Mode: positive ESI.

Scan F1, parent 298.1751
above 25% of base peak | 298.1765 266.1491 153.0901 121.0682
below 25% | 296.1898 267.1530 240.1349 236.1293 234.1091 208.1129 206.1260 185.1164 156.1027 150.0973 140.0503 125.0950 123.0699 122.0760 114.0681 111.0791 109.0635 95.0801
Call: Mass differences fit CH4O to 266.1491. Fragments with one fitting formula: 156.1027 C8H14NO2+. Formula: undetermined. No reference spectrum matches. Observed at 2.8 min.

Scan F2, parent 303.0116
above 25% of base peak | 303.0098 [C14H7O8+ (precursor)] 285.0038 275.0185 [C13H7O7+ (loss of CO)] 257.0049
below 25% | 286.0008 284.9463 276.0228 274.9440 260.0290 259.0261 258.0060 256.9523 247.0220 [C12H7O6+ (loss of C2O2)] 231.0343 229.0150 213.0149 202.0203 201.0167 191.0224 175.0392 173.0167 163.0863
Call: [M+H]+ of C14H6O8; best candidate, uncertain: Ellagic acid, O=c1oc2c(O)c(O)cc3c(=O)oc4c(O)c(O)cc1c4c23. This scan alone may not settle the call. (p = 0.54). Observed at 3.2 min.
Candidates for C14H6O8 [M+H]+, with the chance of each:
  Ellagic acid, O=c1oc2c(O)c(O)cc3c(=O)oc4c(O)c(O)cc1c4c23, p=54%
  none of these, p=46%

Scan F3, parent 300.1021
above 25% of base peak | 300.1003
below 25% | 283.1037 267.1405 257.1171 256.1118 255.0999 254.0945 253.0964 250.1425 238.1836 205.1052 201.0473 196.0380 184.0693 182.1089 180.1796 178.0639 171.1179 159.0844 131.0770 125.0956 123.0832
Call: Mass differences fit CO2 to 256.1118, C2H8NO4P to 159.0844. Formula: undetermined. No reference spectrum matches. Observed at 3.5 min.

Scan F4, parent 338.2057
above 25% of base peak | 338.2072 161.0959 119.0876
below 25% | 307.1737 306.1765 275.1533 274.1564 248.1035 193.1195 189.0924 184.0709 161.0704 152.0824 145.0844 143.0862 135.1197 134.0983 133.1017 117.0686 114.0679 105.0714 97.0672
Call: Fragments with one fitting formula: 143.0862 C11H11+, 133.1017 C10H13+. Formula: undetermined. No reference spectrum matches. Observed at 4.1 min.

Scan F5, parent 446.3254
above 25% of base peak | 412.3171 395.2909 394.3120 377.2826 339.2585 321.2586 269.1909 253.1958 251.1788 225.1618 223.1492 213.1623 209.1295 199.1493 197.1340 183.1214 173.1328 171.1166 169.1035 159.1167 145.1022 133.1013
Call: Best ion formula, uncertain: C27H44NO4+. Observed at 4.9 min.

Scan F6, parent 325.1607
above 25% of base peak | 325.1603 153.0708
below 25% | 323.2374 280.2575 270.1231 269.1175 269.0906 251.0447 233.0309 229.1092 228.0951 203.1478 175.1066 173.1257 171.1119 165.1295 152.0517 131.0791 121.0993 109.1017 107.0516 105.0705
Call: Fragments with one fitting formula: 109.1017 C8H13+, 105.0705 C8H9+. Formula: undetermined. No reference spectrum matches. Observed at 5.0 min.

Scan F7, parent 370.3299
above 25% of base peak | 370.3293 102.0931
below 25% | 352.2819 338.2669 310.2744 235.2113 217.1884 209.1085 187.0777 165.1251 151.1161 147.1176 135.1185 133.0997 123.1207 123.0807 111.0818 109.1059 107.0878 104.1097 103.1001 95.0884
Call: Best ion formula, uncertain: C22H44NO3+. Observed at 5.4 min.

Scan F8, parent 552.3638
above 25% of base peak | 258.1121 184.0731 [C5H15NO4P+] 104.1088
below 25% | 459.3441 379.2915 271.1994 259.1127 248.0976 241.1939 [C18H25+] 175.1040 173.1302 171.1153 [C13H15+] 125.0013 109.1041 107.0861 [C8H11+] 105.1108
Call: Tentatively the lipid PC 19:0 (C27H54NO8P, [M+H]+). (p = 0.64). Observed at 5.4 min.

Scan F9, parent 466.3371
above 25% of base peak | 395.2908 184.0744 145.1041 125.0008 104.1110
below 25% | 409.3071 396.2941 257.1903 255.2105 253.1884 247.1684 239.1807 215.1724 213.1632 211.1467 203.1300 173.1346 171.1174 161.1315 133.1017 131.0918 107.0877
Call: Fragments with one fitting formula: 133.1017 C10H13+. Formula: undetermined. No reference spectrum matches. Observed at 5.6 min.

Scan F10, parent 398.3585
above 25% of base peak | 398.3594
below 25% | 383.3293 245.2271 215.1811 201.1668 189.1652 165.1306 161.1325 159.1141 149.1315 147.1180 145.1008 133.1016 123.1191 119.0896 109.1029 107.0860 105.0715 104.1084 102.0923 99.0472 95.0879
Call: Fragments with one fitting formula: 161.1325 C12H17+, 133.1016 C10H13+, 107.0860 C8H11+, 104.1084 C5H14NO+, 102.0923 C5H12NO+. Candidate ion formulas, none certain: C24H48NO3+ (score 0.30, explains 54%). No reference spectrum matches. Observed at 5.9 min.

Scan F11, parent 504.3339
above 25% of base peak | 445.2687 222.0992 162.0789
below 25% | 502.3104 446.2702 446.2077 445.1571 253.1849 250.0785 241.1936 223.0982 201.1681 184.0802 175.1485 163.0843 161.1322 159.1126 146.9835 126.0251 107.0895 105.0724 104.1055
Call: Fragments with one fitting formula: 161.1322 C12H17+, 104.1055 C5H14NO+. Formula: undetermined. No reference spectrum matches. Observed at 6.0 min.

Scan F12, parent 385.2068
above 25% of base peak | 349.2342 [C19H34NaO4+ (loss of HCl)] 235.1279 [C12H20NaO3+ (loss of C7H15ClO)] 95.0890
below 25% | 385.2086 [C19H35ClNaO4+ (precursor)] 369.2821 350.2335 347.2110 250.1430 249.1445 [C13H22NaO3+ (loss of C6H13ClO)] 245.1850 [C15H26NaO+ (loss of C4H9ClO3)] 241.1895 213.1592 209.1130 [C10H18NaO3+ (loss of C9H17ClO)] 161.1314 161.0977 159.1185 149.0942 [C8H14NaO+] 135.1126 119.0854 [C9H11+] 117.0701 [C9H9+] 105.0738 97.1019 [C7H13+]
Call: C19H35ClNaO4+; most likely C19H35ClO4 as [M+Na]+. No structure assigned. This scan alone may not settle the call. (p = 0.73). Observed at 6.2 min.

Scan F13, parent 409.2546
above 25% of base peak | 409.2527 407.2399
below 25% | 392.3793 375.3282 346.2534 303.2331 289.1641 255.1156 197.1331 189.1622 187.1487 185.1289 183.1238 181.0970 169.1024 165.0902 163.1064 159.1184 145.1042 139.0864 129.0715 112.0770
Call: Fragments with one fitting formula: 163.1064 C6H15N2O3+, 112.0770 C6H10NO+. Formula: undetermined. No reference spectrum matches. Observed at 6.3 min.

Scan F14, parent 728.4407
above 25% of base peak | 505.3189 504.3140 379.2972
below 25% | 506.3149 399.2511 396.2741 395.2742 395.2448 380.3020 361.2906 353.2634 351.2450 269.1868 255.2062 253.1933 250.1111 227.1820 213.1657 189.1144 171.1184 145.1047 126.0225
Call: Best ion formula, uncertain: C40H64NaO10+. The selected precursor is its M+1 isotope peak. Observed at 6.3 min.

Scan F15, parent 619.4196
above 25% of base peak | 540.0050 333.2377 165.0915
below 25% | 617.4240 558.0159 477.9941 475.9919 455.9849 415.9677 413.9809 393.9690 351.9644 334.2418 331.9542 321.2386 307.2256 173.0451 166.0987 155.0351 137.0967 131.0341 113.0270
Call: Best ion formula, uncertain: C33H61O10+. The selected precursor is its M+2 isotope peak. Observed at 7.2 min.

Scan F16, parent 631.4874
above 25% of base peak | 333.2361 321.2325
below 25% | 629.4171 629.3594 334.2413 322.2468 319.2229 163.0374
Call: Candidate ion formulas, none certain: C34H67N2O8+ (score 0.12, explains 84%). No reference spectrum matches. Observed at 7.2 min.

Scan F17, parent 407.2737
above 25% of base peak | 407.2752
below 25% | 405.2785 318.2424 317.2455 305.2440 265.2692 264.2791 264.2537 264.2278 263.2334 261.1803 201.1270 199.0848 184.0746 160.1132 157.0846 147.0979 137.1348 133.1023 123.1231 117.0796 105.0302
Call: Formula: undetermined. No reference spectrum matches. Observed at 7.4 min.

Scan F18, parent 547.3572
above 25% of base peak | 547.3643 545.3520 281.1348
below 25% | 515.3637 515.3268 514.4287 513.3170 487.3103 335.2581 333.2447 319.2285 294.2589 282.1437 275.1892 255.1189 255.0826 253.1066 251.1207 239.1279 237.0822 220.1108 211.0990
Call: Best ion formula, uncertain: C26H54NNaO7P+. The selected precursor is its M+1 isotope peak. Observed at 7.8 min.

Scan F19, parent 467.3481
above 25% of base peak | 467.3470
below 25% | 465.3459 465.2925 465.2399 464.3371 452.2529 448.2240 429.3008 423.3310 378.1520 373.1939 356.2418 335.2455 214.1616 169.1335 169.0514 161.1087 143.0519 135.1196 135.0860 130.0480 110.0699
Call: Best ion formula, uncertain: C29H48NaO3+. Another ion of the same compound would help confirm this. Observed at 8.1 min.

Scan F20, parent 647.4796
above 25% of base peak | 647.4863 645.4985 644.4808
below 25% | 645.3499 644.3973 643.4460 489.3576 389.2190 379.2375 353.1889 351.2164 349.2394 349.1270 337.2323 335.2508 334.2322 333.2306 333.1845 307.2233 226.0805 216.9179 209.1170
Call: Best ion formula, uncertain: C37H68NaO7+. This scan alone may not settle the call. Observed at 9.0 min.

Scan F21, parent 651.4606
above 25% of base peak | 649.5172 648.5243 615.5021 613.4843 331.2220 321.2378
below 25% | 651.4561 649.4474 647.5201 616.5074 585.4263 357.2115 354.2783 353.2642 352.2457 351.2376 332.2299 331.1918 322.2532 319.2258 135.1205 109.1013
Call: Fragments with one fitting formula: 109.1013 C8H13+. Formula: undetermined. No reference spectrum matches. Observed at 9.4 min.

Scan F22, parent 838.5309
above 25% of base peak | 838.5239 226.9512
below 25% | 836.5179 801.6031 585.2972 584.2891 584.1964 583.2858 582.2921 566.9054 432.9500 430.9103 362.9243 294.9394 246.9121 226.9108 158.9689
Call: Best ion formula, uncertain: C47H78NNaO8P+. Another ion of the same compound would help confirm this. Much of the strong signal is not assigned to this ion. Observed at 10.2 min.

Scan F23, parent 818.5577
above 25% of base peak | 818.5601 [C45H82NNaO8P+ (precursor)] 544.3100 [C29H48NNaO5P+] 527.2993 526.2946 148.0046
below 25% | 801.5363 [C45H79NaO8P+ (loss of NH3)] 800.5272 694.5503 693.5366 675.5316 580.3255 563.3149 562.3124 562.2314 545.3112 528.3043 504.3148 401.2784 184.0686
Call: Best ion formula, uncertain: C45H82NNaO8P+. Observed at 12.2 min.

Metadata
Source given for the study: animalia
MS platform: maXis
Preparation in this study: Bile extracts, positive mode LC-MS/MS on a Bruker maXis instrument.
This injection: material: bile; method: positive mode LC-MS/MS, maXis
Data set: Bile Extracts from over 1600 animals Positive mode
Keywords: Bile Acids, Animals, Bile Salts
